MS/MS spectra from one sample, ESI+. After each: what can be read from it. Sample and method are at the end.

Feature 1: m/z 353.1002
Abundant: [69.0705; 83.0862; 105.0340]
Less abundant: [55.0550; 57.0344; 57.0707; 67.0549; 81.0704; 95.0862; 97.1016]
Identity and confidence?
Low-mass fragments fit 97.1016 C7H13+, 95.0862 C7H11+, 83.0862 C6H11+, 81.0704 C6H9+, 69.0705 C5H9+, 67.0549 C5H7+. Retention 1022 s.

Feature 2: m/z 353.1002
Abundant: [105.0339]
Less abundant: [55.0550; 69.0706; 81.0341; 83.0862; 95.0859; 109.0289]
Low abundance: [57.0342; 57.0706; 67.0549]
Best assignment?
Low-mass fragments fit 109.0289 C6H5O2+, 95.0859 C7H11+, 83.0862 C6H11+, 81.0341 C5H5O+, 69.0706 C5H9+, 67.0549 C5H7+, 57.0706 C4H9+, 57.0342 C3H5O+. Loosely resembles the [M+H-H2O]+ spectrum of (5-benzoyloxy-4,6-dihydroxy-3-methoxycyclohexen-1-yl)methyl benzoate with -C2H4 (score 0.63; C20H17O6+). Retention 1023 s.

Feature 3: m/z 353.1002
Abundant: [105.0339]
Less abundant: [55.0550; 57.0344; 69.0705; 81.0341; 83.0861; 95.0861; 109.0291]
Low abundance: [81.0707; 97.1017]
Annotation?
Low-mass fragments fit 109.0291 C6H5O2+, 97.1017 C7H13+, 95.0861 C7H11+, 83.0861 C6H11+, 81.0707 C6H9+, 81.0341 C5H5O+, 69.0705 C5H9+. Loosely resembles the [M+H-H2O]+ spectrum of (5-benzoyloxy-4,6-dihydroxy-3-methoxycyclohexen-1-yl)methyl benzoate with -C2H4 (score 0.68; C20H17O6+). Retention 1024 s.

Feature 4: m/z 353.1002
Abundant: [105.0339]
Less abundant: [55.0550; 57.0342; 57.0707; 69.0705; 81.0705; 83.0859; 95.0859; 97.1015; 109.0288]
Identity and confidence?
Low-mass fragments fit 109.0288 C6H5O2+, 97.1015 C7H13+, 95.0859 C7H11+, 83.0859 C6H11+, 81.0705 C6H9+, 69.0705 C5H9+, 57.0342 C3H5O+. Ranked ion formulas (unconfirmed): C13H22O9P+ 0.21. Retention 1025 s.

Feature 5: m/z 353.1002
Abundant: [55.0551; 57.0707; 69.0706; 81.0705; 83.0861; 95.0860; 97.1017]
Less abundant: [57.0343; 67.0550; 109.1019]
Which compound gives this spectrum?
Low-mass fragments fit 109.1019 C8H13+, 97.1017 C7H13+, 95.0860 C7H11+, 83.0861 C6H11+, 81.0705 C6H9+, 69.0706 C5H9+, 67.0550 C5H7+. Ranked ion formulas (unconfirmed): C13H22O9P+ 0.19. Retention 1030 s.

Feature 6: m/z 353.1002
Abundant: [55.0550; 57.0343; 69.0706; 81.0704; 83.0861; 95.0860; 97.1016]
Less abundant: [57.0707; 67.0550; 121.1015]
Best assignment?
Low-mass fragments fit 121.1015 C9H13+, 97.1016 C7H13+, 95.0860 C7H11+, 83.0861 C6H11+, 81.0704 C6H9+, 69.0706 C5H9+, 67.0550 C5H7+, 57.0707 C4H9+, 57.0343 C3H5O+, 55.0550 C4H7+. Ranked ion formulas (unconfirmed): C13H22O9P+ 0.28. Retention 1030 s.

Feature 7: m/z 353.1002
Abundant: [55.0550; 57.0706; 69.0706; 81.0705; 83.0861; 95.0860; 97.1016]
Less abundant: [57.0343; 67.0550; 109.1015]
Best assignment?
Low-mass fragments fit 109.1015 C8H13+, 97.1016 C7H13+, 95.0860 C7H11+, 83.0861 C6H11+, 81.0705 C6H9+, 69.0706 C5H9+, 67.0550 C5H7+, 57.0706 C4H9+, 55.0550 C4H7+. Ranked ion formulas (unconfirmed): C13H22O9P+ 0.21. Retention 1031 s.

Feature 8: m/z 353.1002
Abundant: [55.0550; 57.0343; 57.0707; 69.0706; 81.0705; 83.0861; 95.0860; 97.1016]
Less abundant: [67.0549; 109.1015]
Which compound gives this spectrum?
Low-mass fragments fit 109.1015 C8H13+, 97.1016 C7H13+, 95.0860 C7H11+, 83.0861 C6H11+, 81.0705 C6H9+, 69.0706 C5H9+, 67.0549 C5H7+, 57.0343 C3H5O+. Ranked ion formulas (unconfirmed): C13H22O9P+ 0.18. Retention 1031 s.

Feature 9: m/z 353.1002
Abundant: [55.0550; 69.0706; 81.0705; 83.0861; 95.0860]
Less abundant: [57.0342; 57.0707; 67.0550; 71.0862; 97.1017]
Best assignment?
Low-mass fragments fit 97.1017 C7H13+, 95.0860 C7H11+, 83.0861 C6H11+, 81.0705 C6H9+, 71.0862 C5H11+, 69.0706 C5H9+, 67.0550 C5H7+, 57.0342 C3H5O+. Ranked ion formulas (unconfirmed): C13H22O9P+ 0.18. Retention 1031 s.

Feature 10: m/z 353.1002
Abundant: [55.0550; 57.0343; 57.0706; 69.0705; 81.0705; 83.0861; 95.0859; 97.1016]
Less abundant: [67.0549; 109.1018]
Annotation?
Low-mass fragments fit 109.1018 C8H13+, 97.1016 C7H13+, 95.0859 C7H11+, 83.0861 C6H11+, 81.0705 C6H9+, 69.0705 C5H9+, 67.0549 C5H7+, 57.0706 C4H9+, 57.0343 C3H5O+, 55.0550 C4H7+. Ranked ion formulas (unconfirmed): C13H22O9P+ 0.28. Retention 1031 s.

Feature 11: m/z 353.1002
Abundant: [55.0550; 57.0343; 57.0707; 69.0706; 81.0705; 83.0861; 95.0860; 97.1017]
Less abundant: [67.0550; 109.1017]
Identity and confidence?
Low-mass fragments fit 109.1017 C8H13+, 97.1017 C7H13+, 95.0860 C7H11+, 83.0861 C6H11+, 81.0705 C6H9+, 69.0706 C5H9+, 67.0550 C5H7+, 57.0707 C4H9+, 57.0343 C3H5O+, 55.0550 C4H7+. Ranked ion formulas (unconfirmed): C13H22O9P+ 0.28. Retention 1032 s.

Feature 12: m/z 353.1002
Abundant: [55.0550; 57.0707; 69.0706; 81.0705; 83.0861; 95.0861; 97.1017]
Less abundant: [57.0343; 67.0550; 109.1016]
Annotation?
Low-mass fragments fit 109.1016 C8H13+, 97.1017 C7H13+, 95.0861 C7H11+, 83.0861 C6H11+, 81.0705 C6H9+, 69.0706 C5H9+, 67.0550 C5H7+. Ranked ion formulas (unconfirmed): C13H22O9P+ 0.21. Retention 1032 s.

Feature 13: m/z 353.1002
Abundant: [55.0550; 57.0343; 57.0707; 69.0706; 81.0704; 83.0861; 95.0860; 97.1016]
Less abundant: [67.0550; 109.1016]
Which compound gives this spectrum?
Low-mass fragments fit 109.1016 C8H13+, 97.1016 C7H13+, 95.0860 C7H11+, 83.0861 C6H11+, 81.0704 C6H9+, 69.0706 C5H9+, 67.0550 C5H7+. Ranked ion formulas (unconfirmed): C13H22O9P+ 0.18. Retention 1032 s.

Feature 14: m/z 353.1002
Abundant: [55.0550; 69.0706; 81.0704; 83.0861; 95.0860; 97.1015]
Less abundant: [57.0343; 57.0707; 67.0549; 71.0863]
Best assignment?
Low-mass fragments fit 97.1015 C7H13+, 95.0860 C7H11+, 83.0861 C6H11+, 81.0704 C6H9+, 71.0863 C5H11+, 69.0706 C5H9+, 67.0549 C5H7+, 57.0707 C4H9+, 57.0343 C3H5O+. Ranked ion formulas (unconfirmed): C13H22O9P+ 0.23. Retention 1032 s.

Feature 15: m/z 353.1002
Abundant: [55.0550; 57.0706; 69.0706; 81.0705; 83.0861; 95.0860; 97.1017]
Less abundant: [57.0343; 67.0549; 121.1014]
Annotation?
Low-mass fragments fit 121.1014 C9H13+, 97.1017 C7H13+, 95.0860 C7H11+, 83.0861 C6H11+, 81.0705 C6H9+, 69.0706 C5H9+, 67.0549 C5H7+, 57.0706 C4H9+, 57.0343 C3H5O+. Retention 1033 s.

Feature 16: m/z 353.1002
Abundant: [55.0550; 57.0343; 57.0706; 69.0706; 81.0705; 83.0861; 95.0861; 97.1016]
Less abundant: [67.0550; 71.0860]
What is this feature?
Low-mass fragments fit 97.1016 C7H13+, 95.0861 C7H11+, 83.0861 C6H11+, 81.0705 C6H9+, 71.0860 C5H11+, 69.0706 C5H9+, 67.0550 C5H7+, 57.0706 C4H9+, 55.0550 C4H7+. Ranked ion formulas (unconfirmed): C13H22O9P+ 0.23. Retention 1033 s.

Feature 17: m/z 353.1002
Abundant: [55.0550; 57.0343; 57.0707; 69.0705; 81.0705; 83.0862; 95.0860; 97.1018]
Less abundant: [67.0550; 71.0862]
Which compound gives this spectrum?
Low-mass fragments fit 97.1018 C7H13+, 95.0860 C7H11+, 83.0862 C6H11+, 81.0705 C6H9+, 71.0862 C5H11+, 69.0705 C5H9+, 67.0550 C5H7+, 57.0707 C4H9+, 57.0343 C3H5O+, 55.0550 C4H7+. Ranked ion formulas (unconfirmed): C13H22O9P+ 0.28. Retention 1033 s.

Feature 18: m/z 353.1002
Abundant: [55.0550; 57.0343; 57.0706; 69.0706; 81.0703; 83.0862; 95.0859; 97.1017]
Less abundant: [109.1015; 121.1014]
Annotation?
Low-mass fragments fit 121.1014 C9H13+, 109.1015 C8H13+, 97.1017 C7H13+, 95.0859 C7H11+, 83.0862 C6H11+, 81.0703 C6H9+, 69.0706 C5H9+, 57.0706 C4H9+. Retention 1033 s.

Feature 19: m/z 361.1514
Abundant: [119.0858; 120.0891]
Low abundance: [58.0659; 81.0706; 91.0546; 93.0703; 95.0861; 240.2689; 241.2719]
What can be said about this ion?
Low-mass fragments fit 119.0858 C9H11+, 58.0659 C3H8N+. Ranked ion formulas (unconfirmed): C17H21N4O5+ 0.12. Retention 1067 s.

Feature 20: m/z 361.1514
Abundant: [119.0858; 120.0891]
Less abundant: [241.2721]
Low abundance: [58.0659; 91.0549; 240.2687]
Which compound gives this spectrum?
Low-mass fragments fit 119.0858 C9H11+, 58.0659 C3H8N+. Ranked ion formulas (unconfirmed): C17H21N4O5+ 0.14. Retention 1069 s.

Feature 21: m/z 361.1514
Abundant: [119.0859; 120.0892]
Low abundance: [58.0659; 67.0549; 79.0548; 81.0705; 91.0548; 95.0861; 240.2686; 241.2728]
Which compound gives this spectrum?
Low-mass fragments fit 119.0859 C9H11+, 58.0659 C3H8N+. Retention 1073 s.

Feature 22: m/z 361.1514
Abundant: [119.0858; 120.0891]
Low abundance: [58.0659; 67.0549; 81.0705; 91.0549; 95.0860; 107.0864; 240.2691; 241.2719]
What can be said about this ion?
Low-mass fragments fit 119.0858 C9H11+, 91.0549 C7H7+, 81.0705 C6H9+. Retention 1073 s.

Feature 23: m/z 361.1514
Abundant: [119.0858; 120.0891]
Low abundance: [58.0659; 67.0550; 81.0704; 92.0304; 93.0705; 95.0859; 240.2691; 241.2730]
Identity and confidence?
Low-mass fragments fit 119.0858 C9H11+, 67.0550 C5H7+, 58.0659 C3H8N+. Ranked ion formulas (unconfirmed): C17H21N4O5+ 0.08. Retention 1074 s.

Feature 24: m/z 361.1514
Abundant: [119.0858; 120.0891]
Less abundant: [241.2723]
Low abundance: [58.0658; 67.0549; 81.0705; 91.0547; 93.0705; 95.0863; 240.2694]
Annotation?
Low-mass fragments fit 119.0858 C9H11+, 95.0863 C7H11+, 93.0705 C7H9+, 91.0547 C7H7+, 81.0705 C6H9+, 67.0549 C5H7+, 58.0658 C3H8N+. Ranked ion formulas (unconfirmed): C17H21N4O5+ 0.13. Retention 1075 s.

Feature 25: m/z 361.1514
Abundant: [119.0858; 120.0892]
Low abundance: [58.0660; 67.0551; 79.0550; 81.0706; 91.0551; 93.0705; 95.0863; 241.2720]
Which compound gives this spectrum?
Low-mass fragments fit 119.0858 C9H11+, 95.0863 C7H11+, 93.0705 C7H9+, 91.0551 C7H7+, 81.0706 C6H9+, 79.0550 C6H7+. Retention 1075 s.

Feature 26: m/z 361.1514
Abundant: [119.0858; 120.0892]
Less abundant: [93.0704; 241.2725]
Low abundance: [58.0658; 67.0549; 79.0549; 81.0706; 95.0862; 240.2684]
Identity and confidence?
Low-mass fragments fit 119.0858 C9H11+, 95.0862 C7H11+, 93.0704 C7H9+, 81.0706 C6H9+, 79.0549 C6H7+, 67.0549 C5H7+, 58.0658 C3H8N+. Ranked ion formulas (unconfirmed): C17H21N4O5+ 0.12. Retention 1076 s.

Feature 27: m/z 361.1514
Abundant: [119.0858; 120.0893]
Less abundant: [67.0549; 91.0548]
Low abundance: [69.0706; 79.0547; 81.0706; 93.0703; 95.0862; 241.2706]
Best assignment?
Low-mass fragments fit 119.0858 C9H11+, 95.0862 C7H11+, 93.0703 C7H9+, 91.0548 C7H7+, 81.0706 C6H9+, 79.0547 C6H7+, 69.0706 C5H9+, 67.0549 C5H7+. Retention 1076 s.

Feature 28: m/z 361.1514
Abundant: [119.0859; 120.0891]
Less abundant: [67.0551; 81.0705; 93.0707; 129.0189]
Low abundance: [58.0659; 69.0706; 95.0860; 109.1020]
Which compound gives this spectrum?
Low-mass fragments fit 129.0189 C5H5O4+, 119.0859 C9H11+, 109.1020 C8H13+, 95.0860 C7H11+, 93.0707 C7H9+, 81.0705 C6H9+, 69.0706 C5H9+. Retention 1077 s.

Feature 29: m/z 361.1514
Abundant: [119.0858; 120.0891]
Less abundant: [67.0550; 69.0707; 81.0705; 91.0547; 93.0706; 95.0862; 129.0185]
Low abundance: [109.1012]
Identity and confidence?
Low-mass fragments fit 119.0858 C9H11+, 109.1012 C8H13+, 95.0862 C7H11+, 93.0706 C7H9+, 91.0547 C7H7+, 81.0705 C6H9+, 67.0550 C5H7+. Retention 1077 s.

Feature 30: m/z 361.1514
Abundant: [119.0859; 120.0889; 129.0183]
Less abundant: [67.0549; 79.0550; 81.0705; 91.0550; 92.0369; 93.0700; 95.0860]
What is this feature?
Low-mass fragments fit 119.0859 C9H11+, 95.0860 C7H11+, 93.0700 C7H9+, 91.0550 C7H7+, 81.0705 C6H9+, 79.0550 C6H7+, 67.0549 C5H7+. Often a marker: 91.0550 (benzyl or tropylium); isomers are possible. Retention 1078 s.

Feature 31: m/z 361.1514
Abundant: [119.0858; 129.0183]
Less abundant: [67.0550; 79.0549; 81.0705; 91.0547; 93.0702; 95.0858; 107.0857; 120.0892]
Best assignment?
Low-mass fragments fit 119.0858 C9H11+, 107.0857 C8H11+, 95.0858 C7H11+, 93.0702 C7H9+, 91.0547 C7H7+, 81.0705 C6H9+, 79.0549 C6H7+, 67.0550 C5H7+. Retention 1078 s.

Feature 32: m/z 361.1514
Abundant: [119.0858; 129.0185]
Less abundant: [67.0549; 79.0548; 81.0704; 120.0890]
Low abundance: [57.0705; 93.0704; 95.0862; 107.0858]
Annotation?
Low-mass fragments fit 129.0185 C5H5O4+, 119.0858 C9H11+, 107.0858 C8H11+, 95.0862 C7H11+, 93.0704 C7H9+, 81.0704 C6H9+, 79.0548 C6H7+, 67.0549 C5H7+, 57.0705 C4H9+. Retention 1079 s.

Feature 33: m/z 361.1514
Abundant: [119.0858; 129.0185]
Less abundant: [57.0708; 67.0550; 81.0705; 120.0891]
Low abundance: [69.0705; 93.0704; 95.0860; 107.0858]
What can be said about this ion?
Low-mass fragments fit 119.0858 C9H11+, 107.0858 C8H11+, 95.0860 C7H11+, 93.0704 C7H9+, 81.0705 C6H9+, 69.0705 C5H9+, 67.0550 C5H7+. Ranked ion formulas (unconfirmed): C17H21N4O5+ 0.09. Retention 1079 s.

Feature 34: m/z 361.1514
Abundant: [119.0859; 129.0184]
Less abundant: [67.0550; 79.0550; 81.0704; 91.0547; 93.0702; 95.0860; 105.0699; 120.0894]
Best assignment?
Low-mass fragments fit 119.0859 C9H11+, 105.0699 C8H9+, 95.0860 C7H11+, 93.0702 C7H9+, 91.0547 C7H7+, 81.0704 C6H9+, 79.0550 C6H7+, 67.0550 C5H7+. Often a marker: 91.0547 (benzyl or tropylium); isomers are possible. Ranked ion formulas (unconfirmed): C17H21N4O5+ 0.10. Retention 1080 s.

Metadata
Organism or sample type: Caenorhabditis elegans
Acquired on: Q Exactive HF
Preparation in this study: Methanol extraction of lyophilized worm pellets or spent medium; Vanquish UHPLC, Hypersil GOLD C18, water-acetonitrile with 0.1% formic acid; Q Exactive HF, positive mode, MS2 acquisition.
Sample: method: MS2 acquisition: prm; material: spent medium (exo-metabolome); genotype: wild type (N2)
Title: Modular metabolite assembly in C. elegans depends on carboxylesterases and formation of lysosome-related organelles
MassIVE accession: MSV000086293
